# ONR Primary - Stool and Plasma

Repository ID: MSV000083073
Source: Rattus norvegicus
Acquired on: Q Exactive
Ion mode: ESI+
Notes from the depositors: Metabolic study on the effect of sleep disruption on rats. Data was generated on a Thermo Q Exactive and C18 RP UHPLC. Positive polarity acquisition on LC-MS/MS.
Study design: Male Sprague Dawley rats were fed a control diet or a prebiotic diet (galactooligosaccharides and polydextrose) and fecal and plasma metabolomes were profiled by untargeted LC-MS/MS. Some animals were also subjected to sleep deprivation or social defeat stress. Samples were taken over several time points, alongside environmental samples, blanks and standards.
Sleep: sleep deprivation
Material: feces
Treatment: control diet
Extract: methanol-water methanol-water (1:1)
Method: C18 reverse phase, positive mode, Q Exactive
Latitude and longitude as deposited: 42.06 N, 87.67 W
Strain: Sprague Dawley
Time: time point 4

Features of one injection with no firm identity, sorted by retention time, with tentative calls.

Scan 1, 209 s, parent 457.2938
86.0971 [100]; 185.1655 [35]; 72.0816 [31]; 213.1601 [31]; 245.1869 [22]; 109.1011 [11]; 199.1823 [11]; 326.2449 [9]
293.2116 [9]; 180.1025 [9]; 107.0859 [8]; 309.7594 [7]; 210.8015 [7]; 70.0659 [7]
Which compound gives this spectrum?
Small ions: 109.1011 C8H13+, 107.0859 C8H11+, 86.0971 C5H12N+, 72.0816 C4H10N+, 70.0659 C4H8N+. Often a marker: 86.0971 (leucine or isoleucine immonium); isomers are possible. No confident formula. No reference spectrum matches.

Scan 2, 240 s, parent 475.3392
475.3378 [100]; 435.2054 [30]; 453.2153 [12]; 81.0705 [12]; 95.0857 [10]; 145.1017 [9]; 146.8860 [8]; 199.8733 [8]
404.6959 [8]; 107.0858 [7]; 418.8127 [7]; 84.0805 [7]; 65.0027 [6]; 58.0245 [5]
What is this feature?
Small ions: 145.1017 C11H13+, 107.0858 C8H11+, 95.0857 C7H11+, 84.0805 C5H10N+, 81.0705 C6H9+. Often a marker: 84.0805 (lysine or pipecolate immonium); isomers are possible. No confident formula. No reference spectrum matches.

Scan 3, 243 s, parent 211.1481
211.1483 [100] precursor; 169.1012 [23] C13H13+; 155.0860 [15] C12H11+; 183.1170 [12] C14H15+; 196.1240 [11]; 118.1476 [6]; 83.1150 [6]; 97.9377 [6]
56.8994 [5]; 61.9755 [5]; 50.0031 [5]
Identity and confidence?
Composition C16H19+; not identified further. This scan alone may not settle the call.
